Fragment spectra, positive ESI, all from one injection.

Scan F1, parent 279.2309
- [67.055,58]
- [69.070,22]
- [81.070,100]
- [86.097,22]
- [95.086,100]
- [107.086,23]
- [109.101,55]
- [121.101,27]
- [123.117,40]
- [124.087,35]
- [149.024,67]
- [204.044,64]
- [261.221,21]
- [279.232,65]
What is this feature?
Losses from the precursor: H2O to 261.221. By mass alone: 123.117 C9H15+, 121.101 C9H13+, 109.101 C8H13+, 107.086 C8H11+, 95.086 C7H11+, 86.097 C5H12N+, 81.070 C6H9+, 69.070 C5H9+, 67.055 C5H7+. Commonly read as 86.097 (leucine or isoleucine immonium), though other structures fit. Retention 3.7 min.

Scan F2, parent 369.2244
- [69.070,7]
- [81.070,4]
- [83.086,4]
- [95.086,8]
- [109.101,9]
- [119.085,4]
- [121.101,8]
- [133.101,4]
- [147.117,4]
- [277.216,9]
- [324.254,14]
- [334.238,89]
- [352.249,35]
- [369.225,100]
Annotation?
Tentative composition C18H34NaO6+. Retention 3.8 min.

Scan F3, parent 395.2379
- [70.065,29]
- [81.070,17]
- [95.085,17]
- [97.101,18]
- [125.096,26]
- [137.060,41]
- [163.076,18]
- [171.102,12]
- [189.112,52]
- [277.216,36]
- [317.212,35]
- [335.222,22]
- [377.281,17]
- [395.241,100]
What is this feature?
By mass alone: 97.101 C7H13+, 95.085 C7H11+, 81.070 C6H9+, 70.065 C4H8N+. Commonly read as 70.065 (proline immonium), though other structures fit. Retention 3.8 min.

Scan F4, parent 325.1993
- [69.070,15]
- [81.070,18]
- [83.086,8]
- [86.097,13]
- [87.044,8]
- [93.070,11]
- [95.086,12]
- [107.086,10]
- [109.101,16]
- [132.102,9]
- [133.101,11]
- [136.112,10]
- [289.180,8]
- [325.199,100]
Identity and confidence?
Losses from the precursor: 2 H2O to 289.180. By mass alone: 136.112 C9H14N+, 133.101 C10H13+, 109.101 C8H13+, 107.086 C8H11+, 95.086 C7H11+, 93.070 C7H9+, 87.044 C4H7O2+, 86.097 C5H12N+, 83.086 C6H11+, 81.070 C6H9+, 69.070 C5H9+. Commonly read as 86.097 (leucine or isoleucine immonium), though other structures fit. Retention 3.9 min.

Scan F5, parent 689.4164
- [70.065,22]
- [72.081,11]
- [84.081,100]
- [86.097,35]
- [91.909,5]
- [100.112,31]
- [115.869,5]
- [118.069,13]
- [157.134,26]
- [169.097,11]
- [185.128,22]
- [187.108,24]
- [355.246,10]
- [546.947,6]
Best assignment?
By mass alone: 100.112 C6H14N+, 86.097 C5H12N+, 84.081 C5H10N+, 72.081 C4H10N+, 70.065 C4H8N+. Commonly read as 86.097 (leucine or isoleucine immonium), 84.081 (lysine or pipecolate immonium), 70.065 (proline immonium), though other structures fit. Retention 4.0 min.

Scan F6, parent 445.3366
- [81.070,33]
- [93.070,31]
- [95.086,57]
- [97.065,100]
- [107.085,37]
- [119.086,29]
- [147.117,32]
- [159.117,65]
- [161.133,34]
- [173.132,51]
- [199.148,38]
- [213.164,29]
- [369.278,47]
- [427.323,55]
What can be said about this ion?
By mass alone: 173.132 C13H17+, 161.133 C12H17+, 159.117 C12H15+, 147.117 C11H15+, 119.086 C9H11+, 107.085 C8H11+, 95.086 C7H11+, 93.070 C7H9+, 81.070 C6H9+. Retention 4.2 min.

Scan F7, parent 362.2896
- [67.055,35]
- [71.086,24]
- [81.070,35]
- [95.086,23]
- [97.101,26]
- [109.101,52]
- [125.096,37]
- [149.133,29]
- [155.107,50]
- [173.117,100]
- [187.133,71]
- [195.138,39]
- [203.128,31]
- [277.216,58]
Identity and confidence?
Likely formula C19H36O5 ([M+NH4]+, ion C19H40NO5+). Likely class: Fatty Acyls. Confidence 0.97. Retention 4.5 min.
Peak formulas, by exact mass: 277.216 = C18H29O2+ (loss of CH11NO3); 203.128 = C10H19O4+ (loss of C9H21NO); 195.138 = C12H19O2+ (loss of C7H21NO3); 187.133 = C10H19O3+ (loss of C9H21NO2); 173.117 = C9H17O3+ (loss of C10H23NO2); 155.107 = C9H15O2+; 149.133 = C11H17+; 125.096 = C8H13O+; 109.101 = C8H13+; 97.101 = C7H13+; 95.086 = C7H11+; 81.070 = C6H9+; 71.086 = C5H11+; 67.055 = C5H7+

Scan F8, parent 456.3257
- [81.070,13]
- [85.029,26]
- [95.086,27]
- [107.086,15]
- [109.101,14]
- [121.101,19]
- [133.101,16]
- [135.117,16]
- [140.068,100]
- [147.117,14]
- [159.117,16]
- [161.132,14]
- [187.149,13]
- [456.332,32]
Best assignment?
By mass alone: 161.132 C12H17+, 159.117 C12H15+, 147.117 C11H15+, 135.117 C10H15+, 133.101 C10H13+, 121.101 C9H13+, 109.101 C8H13+, 107.086 C8H11+, 95.086 C7H11+, 85.029 C4H5O2+, 81.070 C6H9+. Retention 4.5 min.

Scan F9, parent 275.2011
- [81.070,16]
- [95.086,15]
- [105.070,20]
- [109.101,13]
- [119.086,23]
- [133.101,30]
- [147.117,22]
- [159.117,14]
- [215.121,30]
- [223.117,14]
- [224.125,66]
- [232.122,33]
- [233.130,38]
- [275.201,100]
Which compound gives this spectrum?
Ion formula C18H27O2+; adduct and structure open. Confidence 1.00. Retention 4.6 min.
Peak formulas, by exact mass: 275.201 = C18H27O2+ (precursor); 159.117 = C12H15+ (loss of C6H12O2); 147.117 = C11H15+ (loss of C7H12O2); 133.101 = C10H13+ (loss of C8H14O2); 119.086 = C9H11+ (loss of C9H16O2); 109.101 = C8H13+ (loss of C10H14O2); 105.070 = C8H9+ (loss of C10H18O2); 95.086 = C7H11+ (loss of C11H16O2); 81.070 = C6H9+ (loss of C12H18O2)

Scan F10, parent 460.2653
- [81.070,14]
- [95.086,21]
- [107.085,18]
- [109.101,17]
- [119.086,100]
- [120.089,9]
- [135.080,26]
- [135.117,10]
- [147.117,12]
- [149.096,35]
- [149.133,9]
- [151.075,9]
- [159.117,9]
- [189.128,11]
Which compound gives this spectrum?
Tentative composition C26H38NO6+. Confidence 0.72. Retention 4.9 min.
Peak formulas, by exact mass: 189.128 = C13H17O+; 159.117 = C12H15+; 151.075 = C9H11O2+; 149.133 = C11H17+; 149.096 = C10H13O+; 147.117 = C11H15+; 135.117 = C10H15+; 135.080 = C9H11O+; 119.086 = C9H11+; 109.101 = C8H13+; 107.085 = C8H11+; 95.086 = C7H11+; 81.070 = C6H9+

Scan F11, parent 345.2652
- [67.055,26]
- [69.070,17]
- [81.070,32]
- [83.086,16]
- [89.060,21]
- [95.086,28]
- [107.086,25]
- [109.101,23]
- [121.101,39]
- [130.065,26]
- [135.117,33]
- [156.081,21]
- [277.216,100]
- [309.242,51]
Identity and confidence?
Tentatively the lipid FA 18:1;O3 methyl ester (C19H36O5, [M+H]+). Confidence 0.50. Retention 5.0 min.
Peak formulas, by exact mass: 309.242 = C19H33O3+ (loss of 2 H2O); 277.216 = C18H29O2+ (loss of CH8O3); 135.117 = C10H15+; 121.101 = C9H13+; 109.101 = C8H13+; 107.086 = C8H11+; 95.086 = C7H11+; 83.086 = C6H11+; 81.070 = C6H9+; 69.070 = C5H9+; 67.055 = C5H7+

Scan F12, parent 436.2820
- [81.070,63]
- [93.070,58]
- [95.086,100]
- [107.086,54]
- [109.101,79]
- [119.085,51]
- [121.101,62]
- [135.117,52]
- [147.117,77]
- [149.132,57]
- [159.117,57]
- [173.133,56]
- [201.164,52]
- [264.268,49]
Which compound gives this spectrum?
Tentative composition C21H43NO6P+. This ion alone may not settle the call. Confidence 0.73. Retention 5.1 min.
Peak formulas, by exact mass: 264.268 = C18H34N+ (loss of C3H9O6P); 201.164 = C15H21+; 173.133 = C13H17+; 159.117 = C12H15+; 149.132 = C11H17+; 147.117 = C11H15+; 135.117 = C10H15+; 121.101 = C9H13+; 119.085 = C9H11+; 109.101 = C8H13+; 107.086 = C8H11+; 95.086 = C7H11+; 93.070 = C7H9+; 81.070 = C6H9+

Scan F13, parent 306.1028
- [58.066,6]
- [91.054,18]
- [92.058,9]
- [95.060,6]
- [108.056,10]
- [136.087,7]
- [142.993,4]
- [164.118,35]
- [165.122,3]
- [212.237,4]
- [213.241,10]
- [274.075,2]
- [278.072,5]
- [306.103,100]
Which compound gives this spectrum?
[M+H]+ of C11H20N3O3PS, probably CCN(CC)c1nc(C)cc(OP(=S)(OC)OC)n1. Confidence 0.71. Retention 5.1 min.
Peak formulas, by exact mass: 306.103 = C11H21N3O3PS+ (precursor); 278.072 = C9H17N3O3PS+ (loss of C2H4); 164.118 = C9H14N3+ from *c1cc(C)nc(N(CC)CC)n1; 142.993 = C2H8O3PS+ (loss of C9H13N3); 136.087 = C7H10N3+ (loss of C4H11O3PS); 108.056 = C5H6N3+ (loss of C6H15O3PS); 95.060 = C5H7N2+; 91.054 = C7H7+; 58.066 = C3H8N+
Chance of each structure for C11H20N3O3PS [M+H]+: CCN(CC)c1nc(C)cc(OP(=S)(OC)OC)n1, p=0.71; something else, p=0.29

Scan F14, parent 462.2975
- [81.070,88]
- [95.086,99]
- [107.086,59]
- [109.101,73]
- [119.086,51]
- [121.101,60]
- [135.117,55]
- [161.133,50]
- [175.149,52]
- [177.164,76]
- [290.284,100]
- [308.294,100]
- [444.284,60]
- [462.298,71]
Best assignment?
Candidate ion formulas, none certain: C23H45NO6P+ (95% of fragment height); C30H40NO3+ (95% of fragment height); C25H40N3O5+ (100% of fragment height). Top candidate: [M+H]+ of C23H44NO6P. Under C23H45NO6P+: fragments: 308.294 C20H38NO+, 290.284 C20H36N+, 177.164 C13H21+, 175.149 C13H19+, 161.133 C12H17+, 135.117 C10H15+, 121.101 C9H13+, 119.086 C9H11+, 109.101 C8H13+, 107.086 C8H11+, 95.086 C7H11+, 81.070 C6H9+. Retention 5.1 min.

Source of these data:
Source: Mus musculus
MS platform: QExactive
Material: feces
Strain: DBA/2J
Time: 2 weeks
Data set: Mouse Paroxetine administration
Accession: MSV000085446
